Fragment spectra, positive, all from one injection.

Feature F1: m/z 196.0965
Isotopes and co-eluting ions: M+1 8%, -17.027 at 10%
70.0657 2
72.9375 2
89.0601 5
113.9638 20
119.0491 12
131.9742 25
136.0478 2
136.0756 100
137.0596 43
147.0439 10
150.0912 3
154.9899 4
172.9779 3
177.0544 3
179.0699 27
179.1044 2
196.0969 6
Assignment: Tentatively Tyrosine methyl ester, COC(=O)C(N)Cc1ccc(O)cc1 (C10H13NO3, [M+H]+). Class: Carboxylic acids and derivatives. Confidence 0.55. Retention time: 366 s. Energy setting: 30.
Chance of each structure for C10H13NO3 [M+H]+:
- Tyrosine methyl ester, COC(=O)C(N)Cc1ccc(O)cc1, p=0.55
- methyl 2-amino-3-(2-hydroxyphenyl)propanoate, COC(=O)C(N)Cc1ccccc1O, p=0.03
- not listed, p=0.42
Fragment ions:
- 196.0969 precursor
- 179.0699 C10H11O3+
- 147.0439 C9H7O2+
- 137.0596 C8H9O2+
- 136.0756 C8H10NO+
- 119.0491 C8H7O+
- 89.0601 C4H9O2+

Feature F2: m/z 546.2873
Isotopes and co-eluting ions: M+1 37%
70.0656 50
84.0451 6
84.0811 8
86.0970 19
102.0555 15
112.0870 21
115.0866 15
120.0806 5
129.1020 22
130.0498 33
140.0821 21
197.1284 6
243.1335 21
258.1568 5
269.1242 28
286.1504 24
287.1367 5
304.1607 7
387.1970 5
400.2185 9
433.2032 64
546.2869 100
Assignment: Best ion formula, uncertain: C22H40N7O9+. Confidence 0.57. Retention time: 414 s. Energy setting: 30.
Fragment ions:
- 546.2869 precursor
- 286.1504 C10H24NO8+
- 258.1568 C10H20N5O3+
- 243.1335 C11H19N2O4+
- 197.1284 C10H17N2O2+
- 140.0821 C6H10N3O+
- 130.0498 C5H8NO3+
- 129.1020 C6H13N2O+
- 120.0806 C8H10N+
- 115.0866 C5H11N2O+
- 112.0870 C5H10N3+
- 102.0555 C4H8NO2+
- 86.0970 C5H12N+
- 84.0811 C5H10N+
- 84.0451 C4H6NO+
- 70.0656 C4H8N+

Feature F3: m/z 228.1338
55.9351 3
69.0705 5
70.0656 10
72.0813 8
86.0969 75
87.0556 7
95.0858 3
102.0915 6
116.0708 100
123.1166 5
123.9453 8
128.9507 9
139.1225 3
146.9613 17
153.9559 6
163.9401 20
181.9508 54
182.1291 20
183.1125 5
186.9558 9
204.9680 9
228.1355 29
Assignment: Likely formula C10H17N3O3 ([M+H]+, ion C10H18N3O3+). Confidence 0.74. The spectrum may be mixed. Retention time: 389 s. Energy setting: 30.
Chance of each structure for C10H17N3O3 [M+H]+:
- CCC(C)C(NC(=O)C=CC(=N)N)C(=O)O (in silico), p=0.19
- not listed, p=0.81
Fragment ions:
- 228.1355 precursor
- 183.1125 C9H15N2O2+
- 182.1291 C9H16N3O+
- 123.1166 C9H15+
- 116.0708 C5H10NO2+
- 102.0915 C5H12NO+
- 87.0556 C3H7N2O+
- 86.0969 C5H12N+
- 72.0813 C4H10N+
- 70.0656 C4H8N+
- 69.0705 C5H9+

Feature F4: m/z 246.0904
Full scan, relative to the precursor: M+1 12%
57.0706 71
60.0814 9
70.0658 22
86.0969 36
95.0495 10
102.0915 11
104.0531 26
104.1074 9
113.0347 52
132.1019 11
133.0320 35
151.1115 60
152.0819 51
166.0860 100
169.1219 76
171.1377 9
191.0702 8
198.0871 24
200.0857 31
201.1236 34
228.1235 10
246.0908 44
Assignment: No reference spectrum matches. No confident formula. Mass differences fit CH2O2 to 200.0857, CH4S to 198.0871. Fragments with one fitting formula: 152.0819 C7H10N3O+, 151.1115 C10H15O+, 132.1019 C6H14NO2+, 113.0347 C4H5N2O2+, 104.1074 C5H14NO+, 102.0915 C5H12NO+, 95.0495 C6H7O+, 86.0969 C5H12N+. Retention time: 371 s. Energy setting: 30.

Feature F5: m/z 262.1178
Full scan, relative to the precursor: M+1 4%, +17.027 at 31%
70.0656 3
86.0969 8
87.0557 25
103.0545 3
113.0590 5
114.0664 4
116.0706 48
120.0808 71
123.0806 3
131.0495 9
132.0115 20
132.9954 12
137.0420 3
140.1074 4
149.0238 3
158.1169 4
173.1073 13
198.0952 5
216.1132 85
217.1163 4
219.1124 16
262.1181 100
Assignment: Likely formula C13H15N3O3 ([M+H]+, ion C13H16N3O3+). Confidence 0.84. Retention time: 452 s. Energy setting: 30.
Fragment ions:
- 262.1181 precursor
- 219.1124 C12H15N2O2+
- 216.1132 C12H14N3O+
- 173.1073 C11H13N2+
- 131.0495 C9H7O+
- 120.0808 C8H10N+
- 116.0706 C5H10NO2+
- 114.0664 C4H8N3O+
- 87.0557 C3H7N2O+
- 86.0969 C5H12N+

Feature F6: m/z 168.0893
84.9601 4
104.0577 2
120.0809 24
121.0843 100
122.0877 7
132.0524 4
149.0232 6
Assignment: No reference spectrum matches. No confident formula. Fragments with one fitting formula: 120.0809 C8H10N+. The spectrum may be mixed. Retention time: 352 s. Energy setting: 30.

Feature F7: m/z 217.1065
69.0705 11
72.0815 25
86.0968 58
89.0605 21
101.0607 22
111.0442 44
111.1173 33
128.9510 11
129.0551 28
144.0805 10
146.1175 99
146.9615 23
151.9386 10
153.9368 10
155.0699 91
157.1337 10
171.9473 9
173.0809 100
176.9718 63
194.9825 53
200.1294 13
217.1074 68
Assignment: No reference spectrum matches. No confident formula. Fragments with one fitting formula: 173.0809 C8H13O4+, 129.0551 C6H9O3+, 111.1173 C8H15+, 111.0442 C6H7O2+, 86.0968 C5H12N+. The spectrum may be mixed. Retention time: 460 s. Energy setting: 30.

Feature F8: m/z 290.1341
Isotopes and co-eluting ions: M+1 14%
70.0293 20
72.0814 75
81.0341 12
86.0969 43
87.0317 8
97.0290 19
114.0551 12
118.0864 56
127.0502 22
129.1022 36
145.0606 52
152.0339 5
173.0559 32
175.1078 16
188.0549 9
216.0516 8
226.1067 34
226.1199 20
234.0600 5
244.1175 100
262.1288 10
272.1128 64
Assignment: Best ion formula, uncertain: C11H20N3O6+. Another ion of the same compound would help confirm this. Confidence 0.67. Retention time: 321 s. Energy setting: 30.
Fragment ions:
- 226.1199 C10H16N3O3+
- 216.0516 C8H10NO6+
- 188.0549 C7H10NO5+
- 175.1078 C7H15N2O3+
- 173.0559 C6H9N2O4+
- 152.0339 C7H6NO3+
- 145.0606 C5H9N2O3+
- 129.1022 C6H13N2O+
- 127.0502 C5H7N2O2+
- 118.0864 C5H12NO2+
- 114.0551 C5H8NO2+
- 97.0290 C5H5O2+
- 86.0969 C5H12N+
- 81.0341 C5H5O+
- 72.0814 C4H10N+
- 70.0293 C3H4NO+

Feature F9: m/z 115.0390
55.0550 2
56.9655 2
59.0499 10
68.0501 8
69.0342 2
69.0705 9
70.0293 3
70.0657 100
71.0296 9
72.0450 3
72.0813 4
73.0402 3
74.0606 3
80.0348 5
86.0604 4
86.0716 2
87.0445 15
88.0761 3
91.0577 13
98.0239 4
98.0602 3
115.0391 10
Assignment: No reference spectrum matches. No confident formula. Fragments with one fitting formula: 87.0445 C4H7O2+. The spectrum may be mixed. Retention time: 374 s. Energy setting: 30.

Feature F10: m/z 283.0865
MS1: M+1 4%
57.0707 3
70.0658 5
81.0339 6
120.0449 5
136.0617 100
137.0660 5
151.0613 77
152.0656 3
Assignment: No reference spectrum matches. No confident formula. Fragments with one fitting formula: 151.0613 C6H7N4O+, 81.0339 C5H5O+, 70.0658 C4H8N+. Retention time: 329 s. Energy setting: 30.

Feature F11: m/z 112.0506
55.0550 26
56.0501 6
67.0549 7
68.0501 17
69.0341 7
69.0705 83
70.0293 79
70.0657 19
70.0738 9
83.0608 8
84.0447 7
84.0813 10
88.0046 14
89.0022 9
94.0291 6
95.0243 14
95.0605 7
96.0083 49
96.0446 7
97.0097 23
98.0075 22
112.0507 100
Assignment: Best ion formula, uncertain: C4H6N3O+. This spectrum alone may not be enough to confirm it. The spectrum may be mixed. Retention time: 400 s. Energy setting: 30.

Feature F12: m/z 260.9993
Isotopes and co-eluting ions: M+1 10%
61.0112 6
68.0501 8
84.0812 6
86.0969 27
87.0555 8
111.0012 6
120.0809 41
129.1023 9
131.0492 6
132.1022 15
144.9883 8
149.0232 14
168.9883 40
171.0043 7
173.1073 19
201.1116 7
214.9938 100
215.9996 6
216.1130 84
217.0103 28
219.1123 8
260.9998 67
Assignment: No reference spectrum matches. No confident formula. Mass differences fit CO2 to 217.0103, CH2O2 to 214.9938. Fragments with one fitting formula: 149.0232 C8H5O3+. Retention time: 451 s. Energy setting: 30.

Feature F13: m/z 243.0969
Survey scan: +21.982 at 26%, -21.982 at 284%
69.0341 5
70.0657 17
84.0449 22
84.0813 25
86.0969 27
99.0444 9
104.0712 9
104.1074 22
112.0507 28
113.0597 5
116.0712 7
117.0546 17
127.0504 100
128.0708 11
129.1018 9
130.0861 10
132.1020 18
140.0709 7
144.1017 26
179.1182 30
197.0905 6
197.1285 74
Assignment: Best ion formula, uncertain: C10H15N2O5+. Confidence 0.86. Retention time: 344 s. Energy setting: 30.
Chance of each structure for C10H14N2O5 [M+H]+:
- Thymidine, Cc1cn(C2CC(O)C(CO)O2)c(=O)[nH]c1=O, p=0.14
- Cc1cn(CC2COC(CO)O2)c(=O)[nH]c1=O, p=0.03
- not listed, p=0.83
Fragment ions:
- 144.1017 C7H14NO2+
- 140.0709 C7H10NO2+
- 130.0861 C6H12NO2+
- 129.1018 C6H13N2O+
- 128.0708 C6H10NO2+
- 127.0504 C5H7N2O2+
- 117.0546 C5H9O3+
- 116.0712 C5H10NO2+
- 113.0597 C6H9O2+
- 104.0712 C4H10NO2+
- 99.0444 C5H7O2+
- 86.0969 C5H12N+
- 84.0813 C5H10N+
- 84.0449 C4H6NO+
- 70.0657 C4H8N+
- 69.0341 C4H5O+

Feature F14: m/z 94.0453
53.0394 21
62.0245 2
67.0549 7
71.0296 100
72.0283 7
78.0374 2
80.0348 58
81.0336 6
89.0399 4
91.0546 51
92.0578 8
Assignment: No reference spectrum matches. No confident formula. Retention time: 409 s. Energy setting: 30.

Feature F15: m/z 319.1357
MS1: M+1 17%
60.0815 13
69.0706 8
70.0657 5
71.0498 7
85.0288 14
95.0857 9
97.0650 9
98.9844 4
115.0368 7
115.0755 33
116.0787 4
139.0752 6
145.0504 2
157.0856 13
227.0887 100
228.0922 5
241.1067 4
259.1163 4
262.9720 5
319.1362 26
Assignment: Best ion formula, uncertain: C12H24NaO8+. Confidence 0.73. Retention time: 367 s. Energy setting: 30.
Fragment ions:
- 319.1362 precursor
- 241.1067 C12H17O5+
- 227.0887 C9H16NaO5+
- 157.0856 C8H13O3+
- 139.0752 C8H11O2+
- 115.0755 C6H11O2+
- 115.0368 C3H8NaO3+
- 97.0650 C6H9O+
- 95.0857 C7H11+
- 85.0288 C4H5O2+
- 71.0498 C4H7O+
- 69.0706 C5H9+

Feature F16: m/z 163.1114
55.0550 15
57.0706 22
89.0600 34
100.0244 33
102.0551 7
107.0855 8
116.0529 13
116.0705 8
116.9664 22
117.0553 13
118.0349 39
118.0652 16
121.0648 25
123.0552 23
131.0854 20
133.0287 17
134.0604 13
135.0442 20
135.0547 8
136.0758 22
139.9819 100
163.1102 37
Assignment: Best ion formula, uncertain: C11H15O+. This spectrum alone may not be enough to confirm it. The spectrum may be mixed. Retention time: 363 s. Energy setting: 30.

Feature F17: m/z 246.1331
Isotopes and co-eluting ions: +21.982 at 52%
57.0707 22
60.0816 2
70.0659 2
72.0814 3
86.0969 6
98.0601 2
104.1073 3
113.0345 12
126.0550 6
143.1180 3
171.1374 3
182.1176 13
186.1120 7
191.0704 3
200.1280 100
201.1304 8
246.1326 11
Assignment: Likely formula C11H19NO5 ([M+H]+, ion C11H20NO5+). Class: Carboxylic acids and derivatives. Confidence 0.84. Retention time: 352 s. Energy setting: 30.
Chance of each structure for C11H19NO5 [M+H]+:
- CC(C)CC(C(=O)O)N1CC(O)CC1C(=O)O, p=0.24
- CCC(C)C(C(=O)O)N1CC(O)CC1C(=O)O (in silico), p=0.05
- not listed, p=0.71
Fragment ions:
- 246.1326 precursor
- 200.1280 C10H18NO3+
- 186.1120 C9H16NO3+
- 182.1176 C10H16NO2+
- 126.0550 C6H8NO2+
- 86.0969 C5H12N+
- 57.0707 C4H9+

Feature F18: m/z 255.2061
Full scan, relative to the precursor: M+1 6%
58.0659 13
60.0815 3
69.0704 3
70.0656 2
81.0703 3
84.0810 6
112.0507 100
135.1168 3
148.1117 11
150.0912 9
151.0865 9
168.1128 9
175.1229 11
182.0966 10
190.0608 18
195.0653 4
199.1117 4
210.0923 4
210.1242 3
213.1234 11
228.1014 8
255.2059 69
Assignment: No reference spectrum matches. No confident formula. Fragments with one fitting formula: 84.0810 C5H10N+. Retention time: 382 s. Energy setting: 30.

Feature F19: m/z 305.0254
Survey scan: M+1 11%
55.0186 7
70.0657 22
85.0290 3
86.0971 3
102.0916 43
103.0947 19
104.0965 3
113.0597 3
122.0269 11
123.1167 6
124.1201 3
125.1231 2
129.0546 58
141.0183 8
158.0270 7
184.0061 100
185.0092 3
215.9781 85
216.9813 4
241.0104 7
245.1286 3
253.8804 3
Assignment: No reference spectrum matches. Candidate ion formulas, none certain: C10H13N2O5S2+ (score 0.61, explains 75%). Top candidate: [M+H]+ of C10H12N2O5S2. Assuming C10H13N2O5S2+: main product ions: 241.0104 C9H9N2O2S2+, 215.9781 C7H6NO3S2+, 184.0061 C7H6NO3S+, 158.0270 C6H8NO2S+, 141.0183 C6H5O4+, 129.0546 C6H9O3+, 122.0269 C3H8NO2S+, 70.0657 C4H8N+, 55.0186 C3H3O+. Retention time: 379 s. Energy setting: 30.

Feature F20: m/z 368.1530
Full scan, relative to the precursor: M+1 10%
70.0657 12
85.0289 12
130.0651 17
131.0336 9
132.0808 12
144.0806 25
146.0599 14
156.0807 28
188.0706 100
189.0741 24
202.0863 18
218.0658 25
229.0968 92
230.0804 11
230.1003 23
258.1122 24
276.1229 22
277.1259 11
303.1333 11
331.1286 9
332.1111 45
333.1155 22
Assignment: Likely 1-beta-D-Glucopyranosyl-L-tryptophan, NC(Cc1cn(C2OC(CO)C(O)C(O)C2O)c2ccccc12)C(=O)O or a close isomer (C17H22N2O7, [M+H]+). What was isolated is the M+1 isotope of that ion. Confidence 0.80. Retention time: 390 s. Energy setting: 30.

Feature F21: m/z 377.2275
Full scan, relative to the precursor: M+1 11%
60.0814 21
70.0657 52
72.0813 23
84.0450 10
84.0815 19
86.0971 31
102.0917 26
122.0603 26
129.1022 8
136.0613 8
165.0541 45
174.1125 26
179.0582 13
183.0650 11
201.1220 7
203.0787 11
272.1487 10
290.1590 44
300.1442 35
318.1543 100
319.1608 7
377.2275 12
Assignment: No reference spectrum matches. No confident formula. Mass differences fit C3H9N to 318.1543. Fragments with one fitting formula: 174.1125 C8H16NO3+, 129.1022 C6H13N2O+, 122.0603 C7H8NO+, 102.0917 C5H12NO+, 86.0971 C5H12N+, 84.0450 C4H6NO+, 72.0813 C4H10N+, 70.0657 C4H8N+. Retention time: 374 s. Energy setting: 30.

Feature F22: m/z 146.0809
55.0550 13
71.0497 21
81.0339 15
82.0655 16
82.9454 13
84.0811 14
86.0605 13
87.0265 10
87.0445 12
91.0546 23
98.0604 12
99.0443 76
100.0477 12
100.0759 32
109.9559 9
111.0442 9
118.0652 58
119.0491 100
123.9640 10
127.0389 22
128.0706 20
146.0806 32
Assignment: Composition C6H12NO3+; not identified further. Confidence 0.98. The spectrum may be mixed. Retention time: 459 s. Energy setting: 30.
Fragment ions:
- 146.0806 precursor
- 128.0706 C6H10NO2+
- 111.0442 C6H7O2+
- 100.0759 C5H10NO+
- 99.0443 C5H7O2+
- 98.0604 C5H8NO+
- 87.0445 C4H7O2+
- 86.0605 C4H8NO+
- 84.0811 C5H10N+
- 82.0655 C5H8N+
- 81.0339 C5H5O+
- 71.0497 C4H7O+
- 55.0550 C4H7+

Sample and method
Source: Mus musculus
Mass spectrometer: Thermo Q Exactive Orbitrap
Study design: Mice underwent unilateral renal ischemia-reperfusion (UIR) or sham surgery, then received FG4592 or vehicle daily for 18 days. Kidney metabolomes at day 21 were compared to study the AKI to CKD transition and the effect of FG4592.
Run details: method: positive mode; treatment: unilateral ischemia-reperfusion (UIR); time: day 21 after surgery; strain: C57BL/6; material: kidney
Study: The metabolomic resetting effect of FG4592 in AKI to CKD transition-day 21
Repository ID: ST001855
